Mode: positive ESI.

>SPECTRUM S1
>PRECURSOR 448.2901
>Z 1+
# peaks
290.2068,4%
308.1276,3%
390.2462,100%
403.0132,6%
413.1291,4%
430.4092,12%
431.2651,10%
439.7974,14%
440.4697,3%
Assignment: Ranked ion formulas (unconfirmed): C22H42NO8+ 0.20. Retention 12.8 min.

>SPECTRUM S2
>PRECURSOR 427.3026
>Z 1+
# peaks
93.0693,6% "C7H9+"
121.0642,100% "C8H9O+"
133.0854,40%
147.0799,17% "C10H11O+"
149.0958,4% "C10H13O+"
165.0905,52% "C10H13O2+"
177.1122,3%
177.1257,3%
209.1165,10% "C12H17O3+"
233.1891,45% "C16H25O+ (C8H18O5 lost)"
277.2154,25% "C18H29O2+ (C6H14O4 lost)"
313.1748,8%
315.1793,6% "C16H27O6+ (C8H16 lost)"
340.1612,4%
Assignment: Tentatively CC(C)(C)CC(C)(C)c1ccc(OCCOCCOCCOCCOCCO)cc1 (C24H42O6, [M+H]+). Class: Benzene and substituted derivatives. Confidence 0.68. Retention 12.8 min.
Possible structures for C24H42O6 [M+H]+ (probability): 68% CC(C)(C)CC(C)(C)c1ccc(OCCOCCOCCOCCOCCO)cc1 | 4% CCCCCC(C)(C)c1ccc(OCCOCCOCCOCCOCCO)cc1 | 28% something else

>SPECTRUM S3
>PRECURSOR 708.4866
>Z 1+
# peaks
117.0899,3%
121.0643,19% "C8H9O+"
122.0675,5%
131.0698,9% "C6H11O3+"
133.0854,100% "C6H13O3+"
134.0889,17%
147.0799,15% "C10H11O+"
148.0826,4%
149.0954,5% "C10H13O+"
163.1110,5% "C11H15O+"
165.0904,22% "C10H13O2+"
166.0941,7%
167.1069,4%
175.0957,5% "C8H15O4+"
177.1115,27% "C8H17O4+"
178.1150,5%
191.1062,6% "C12H15O2+"
209.1162,9% "C12H17O3+"
210.1195,4%
221.1376,3%
233.1891,42% "C16H25O+"
234.1926,26%
259.2050,7% "C18H27O+"
277.2152,61% "C18H29O2+"
278.2183,46%
321.2395,4%
322.2442,4%
Assignment: Ion C36H70NO12+, likely [M+NH4]+ of C36H66O12; structure open. Confidence 0.87. Retention 12.9 min.
Possible structures for C36H66O12 [M+NH4]+ (probability): 44% Octoxynol-11, CC(C)(C)CC(C)(C)c1ccc(OCCOCCOCCOCCOCCOCCOCCOCCOCCOCCOCCO)cc1 | 20% CCCCCCCCc1ccc(OCCOCCOCCOCCOCCOCCOCCOCCOCCOCCOCCO)cc1 | 36% something else

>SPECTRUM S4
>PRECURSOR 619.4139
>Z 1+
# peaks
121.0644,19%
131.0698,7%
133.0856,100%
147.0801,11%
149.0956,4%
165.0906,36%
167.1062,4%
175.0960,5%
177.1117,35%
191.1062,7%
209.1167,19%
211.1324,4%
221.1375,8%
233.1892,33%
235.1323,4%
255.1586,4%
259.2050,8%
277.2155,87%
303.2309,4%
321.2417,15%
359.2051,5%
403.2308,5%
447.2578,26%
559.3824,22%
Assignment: Fragments with one fitting formula: 133.0856 C6H13O3+. Commonly read as 133.0856 (polyethylene glycol unit), though other structures fit. Ranked ion formulas (unconfirmed): C31H59N2O10+ 0.25. Retention 12.9 min.

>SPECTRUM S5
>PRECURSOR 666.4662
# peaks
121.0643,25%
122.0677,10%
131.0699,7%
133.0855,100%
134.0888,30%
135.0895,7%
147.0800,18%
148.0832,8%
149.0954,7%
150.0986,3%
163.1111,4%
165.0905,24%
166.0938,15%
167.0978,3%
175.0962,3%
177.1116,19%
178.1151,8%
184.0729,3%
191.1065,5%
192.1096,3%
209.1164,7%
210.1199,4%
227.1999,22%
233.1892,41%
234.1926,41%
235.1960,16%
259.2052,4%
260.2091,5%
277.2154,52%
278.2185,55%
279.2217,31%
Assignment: Fragments with one fitting formula: 133.0855 C6H13O3+, 131.0699 C6H11O3+. Commonly read as 133.0855 (polyethylene glycol unit), though other structures fit. Retention 12.9 min.

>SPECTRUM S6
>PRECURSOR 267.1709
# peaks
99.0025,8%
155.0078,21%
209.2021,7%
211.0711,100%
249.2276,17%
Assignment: Composition C12H28O4P+; not identified further. This scan alone may not settle the call. Some main peaks are unassigned, so the spectrum may be mixed. Retention 13.0 min.

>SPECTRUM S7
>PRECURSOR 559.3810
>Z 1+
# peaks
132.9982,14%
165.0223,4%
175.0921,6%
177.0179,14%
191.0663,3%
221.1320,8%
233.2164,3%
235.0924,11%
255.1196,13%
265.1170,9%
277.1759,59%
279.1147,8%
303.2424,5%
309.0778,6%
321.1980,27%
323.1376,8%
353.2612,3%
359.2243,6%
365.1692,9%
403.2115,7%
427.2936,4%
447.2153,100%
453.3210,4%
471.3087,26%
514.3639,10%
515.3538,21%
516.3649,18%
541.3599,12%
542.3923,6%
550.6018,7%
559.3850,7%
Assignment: Composition C30H55O9+; not identified further. This scan alone may not settle the call. Some main peaks are unassigned, so the spectrum may be mixed. Retention 13.0 min.

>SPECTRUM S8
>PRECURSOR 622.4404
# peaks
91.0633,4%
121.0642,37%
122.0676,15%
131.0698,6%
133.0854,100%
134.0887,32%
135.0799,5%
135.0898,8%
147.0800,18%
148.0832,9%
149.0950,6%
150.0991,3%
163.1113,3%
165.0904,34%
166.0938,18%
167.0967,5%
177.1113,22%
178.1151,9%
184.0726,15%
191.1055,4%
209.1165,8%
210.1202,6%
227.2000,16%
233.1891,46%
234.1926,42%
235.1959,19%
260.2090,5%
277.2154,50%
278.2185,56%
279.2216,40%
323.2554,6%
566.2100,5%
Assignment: Best ion formula, uncertain: C32H62NO10+. The selected precursor is its M+2 isotope peak. Confidence 0.57. Retention 13.1 min.

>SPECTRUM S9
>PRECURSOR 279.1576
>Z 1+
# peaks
149.0228,100% "C8H5O3+ (C8H18O lost)"
Assignment: Ion C16H23O4+, likely [M+H]+ of C16H22O4; structure open. Class: Benzene and substituted derivatives. Confidence 0.99. Retention 13.1 min.
Possible structures for C16H22O4 [M+H]+ (probability): 30% Dibutyl phthalate, CCCCOC(=O)c1ccccc1C(=O)OCCCC | 7% Diisobutyl phthalate, CC(C)COC(=O)c1ccccc1C(=O)OCC(C)C | 5% MEHP, CCCCC(CC)COC(=O)c1ccccc1C(=O)O | 58% something else

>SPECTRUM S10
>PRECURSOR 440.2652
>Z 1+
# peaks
90.0528,5%
99.0070,21% "C4H3O3+"
101.0234,8% "C4H5O3+"
117.0182,7% "C4H5O4+"
133.0853,30% "C6H13O3+"
142.0838,4%
177.1086,6%
180.9797,100% "C4H5O6S+"
198.9904,21% "C4H7O7S+"
252.2821,4%
252.7873,5%
252.8987,5%
317.9547,6%
321.6775,5%
Assignment: Tentatively Docusate, CCCCC(CC)COC(=O)CC(C(=O)OCC(CC)CCCC)S(=O)(=O)O (C20H38O7S, [M+NH4]+). Class: Fatty Acyls. Confidence 0.64. Retention 13.1 min.
Possible structures for C20H38O7S [M+NH4]+ (probability): 64% Docusate, CCCCC(CC)COC(=O)CC(C(=O)OCC(CC)CCCC)S(=O)(=O)O | 7% 1,4-dioctoxy-1,4-dioxobutane-2-sulfonic acid, CCCCCCCCOC(=O)CC(C(=O)OCCCCCCCC)S(=O)(=O)O | 4% 1,4-di(octan-3-yloxy)-1,4-dioxobutane-2-sulfonic acid, CCCCCC(CC)OC(=O)CC(C(=O)OC(CC)CCCCC)S(=O)(=O)O | 4% 4-hexadecoxy-4-oxo-3-sulfobutanoic acid, CCCCCCCCCCCCCCCCOC(=O)C(CC(=O)O)S(=O)(=O)O | 3% 1,4-di(octan-4-yloxy)-1,4-dioxobutane-2-sulfonic acid, CCCCC(CCC)OC(=O)CC(C(=O)OC(CCC)CCCC)S(=O)(=O)O | 18% something else

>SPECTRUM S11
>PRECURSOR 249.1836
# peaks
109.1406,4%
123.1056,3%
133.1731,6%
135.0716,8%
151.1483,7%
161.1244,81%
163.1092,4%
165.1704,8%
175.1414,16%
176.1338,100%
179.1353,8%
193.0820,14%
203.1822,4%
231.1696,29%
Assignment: Composition C16H25O2+; not identified further. This scan alone may not settle the call. Some main peaks are unassigned, so the spectrum may be mixed. Retention 13.2 min.

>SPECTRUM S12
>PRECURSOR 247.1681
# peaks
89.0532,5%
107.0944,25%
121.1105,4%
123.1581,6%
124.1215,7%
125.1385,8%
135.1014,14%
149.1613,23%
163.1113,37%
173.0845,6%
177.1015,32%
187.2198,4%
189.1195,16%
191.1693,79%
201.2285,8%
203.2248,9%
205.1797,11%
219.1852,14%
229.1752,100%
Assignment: Composition C16H23O2+; not identified further. This scan alone may not settle the call. Some main peaks are unassigned, so the spectrum may be mixed. Retention 13.2 min.

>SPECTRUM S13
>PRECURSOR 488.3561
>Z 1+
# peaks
121.0643,43% "C8H9O+"
133.0855,100%
147.0800,13% "C10H11O+"
149.0957,3%
165.0905,79% "C10H13O2+"
167.1060,3%
177.1116,31%
191.1063,4% "C12H15O2+"
209.1166,35% "C12H17O3+"
221.1379,3%
233.1892,41% "C16H25O+ (*CCOc1ccc(C(C)(C)CC(C)(C)C)cc1)"
253.1433,3%
259.2055,4%
271.1529,11% "C14H23O5+"
277.2154,83%
315.1793,10% "C16H27O6+ (C10H23NO lost)"
321.2418,8%
359.2052,86% "C18H31O7+ (*c1ccc(OCCOCCOCCOCCOCCOCCO)cc1)"
471.3297,19% "C26H47O7+ (NH3 lost)"
Assignment: [M+NH4]+ of C26H46O7, probably CC(C)(C)CC(C)(C)c1ccc(OCCOCCOCCOCCOCCOCCO)cc1. Class: Benzene and substituted derivatives. Confidence 0.73. Retention 13.2 min.
Possible structures for C26H46O7 [M+NH4]+ (probability): 73% CC(C)(C)CC(C)(C)c1ccc(OCCOCCOCCOCCOCCOCCO)cc1 | 27% something else

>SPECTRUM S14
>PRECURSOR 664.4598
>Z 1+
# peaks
90.0627,3%
115.0747,4%
121.0642,19% "C8H9O+"
122.0678,5%
131.0699,8% "C6H11O3+"
133.0855,100% "C6H13O3+"
134.0887,21%
147.0800,14% "C10H11O+"
148.0835,4%
149.0957,6% "C10H13O+"
165.0906,20% "C10H13O2+"
166.0938,9%
175.0968,4%
177.1117,22% "C8H17O4+"
178.1147,8%
191.1061,4% "C12H15O2+"
209.1161,6% "C12H17O3+"
210.1218,4%
221.1373,3%
233.1891,36% "C16H25O+"
234.1926,25%
259.2055,5% "C18H27O+"
260.2077,5%
277.2154,50% "C18H29O2+"
278.2187,48%
321.2394,3%
322.2468,5%
497.2713,4%
553.3320,4%
648.4399,4%
Assignment: Tentatively Oxtoxynol-10, CC(C)(C)CC(C)(C)c1ccc(OCCOCCOCCOCCOCCOCCOCCOCCOCCOCCO)cc1 or a related isomer (C34H62O11, [M+NH4]+). Class: Benzene and substituted derivatives. Confidence 0.51. Retention 13.3 min.
Possible structures for C34H62O11 [M+NH4]+ (probability): 36% Oxtoxynol-10, CC(C)(C)CC(C)(C)c1ccc(OCCOCCOCCOCCOCCOCCOCCOCCOCCOCCO)cc1 | 8% CCCCCCCCc1ccc(OCCOCCOCCOCCOCCOCCOCCOCCOCCOCCO)cc1 | 5% CCCCCC(C)(C)c1ccc(OCCOCCOCCOCCOCCOCCOCCOCCOCCOCCO)cc1 | 51% something else

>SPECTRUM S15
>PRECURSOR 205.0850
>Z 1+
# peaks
93.0695,4% "C7H9+ (C5H4O3 lost)"
95.0847,4%
107.0486,22% "C7H7O+ (C5H6O2 lost)"
107.0849,7% "C8H11+ (C4H2O3 lost)"
109.1005,9%
121.1005,15% "C9H13+ (C3O3 lost)"
135.0799,74% "C9H11O+ (C3H2O2 lost)"
135.1166,22%
149.0592,20% "C9H9O2+ (C3H4O lost)"
149.0956,30% "C10H13O+ (C2O2 lost)"
149.1320,22%
159.0804,10% "C11H11O+ (CH2O2 lost)"
159.1168,4%
163.0747,3%
163.1112,14%
163.1473,7%
176.0824,6%
177.0548,6% "C10H9O3+ (C2H4 lost)"
177.0904,60% "C11H13O2+ (CO lost)"
177.1268,100%
187.1112,8%
187.1481,4%
205.0879,21%
Assignment: Best ion formula, uncertain: C12H13O3+. Confidence 0.71. Retention 13.3 min.

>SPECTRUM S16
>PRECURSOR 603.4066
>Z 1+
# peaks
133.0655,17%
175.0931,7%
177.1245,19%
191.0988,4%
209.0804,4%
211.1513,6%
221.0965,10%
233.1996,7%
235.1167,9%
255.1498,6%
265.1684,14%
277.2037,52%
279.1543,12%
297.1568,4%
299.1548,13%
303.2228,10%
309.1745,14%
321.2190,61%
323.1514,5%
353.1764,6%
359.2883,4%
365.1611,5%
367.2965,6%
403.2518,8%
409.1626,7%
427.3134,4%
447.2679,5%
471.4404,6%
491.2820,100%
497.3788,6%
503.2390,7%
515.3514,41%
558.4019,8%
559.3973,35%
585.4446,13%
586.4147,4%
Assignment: Best ion formula, uncertain: C32H59O10+. This scan alone may not settle the call. Some main peaks are unassigned, so the spectrum may be mixed. Retention 13.3 min.

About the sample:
Source: Homo sapiens
MS platform: LTQ Orbitrap Velos
Preparation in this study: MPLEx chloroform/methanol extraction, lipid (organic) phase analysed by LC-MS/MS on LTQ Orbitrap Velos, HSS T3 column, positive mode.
Treatment: icMERS-CoV infection
Method: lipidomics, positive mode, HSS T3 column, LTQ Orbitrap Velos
Time: 12 h
Material: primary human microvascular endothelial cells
Extract: MPLEx chloroform phase (lipids)
Dataset: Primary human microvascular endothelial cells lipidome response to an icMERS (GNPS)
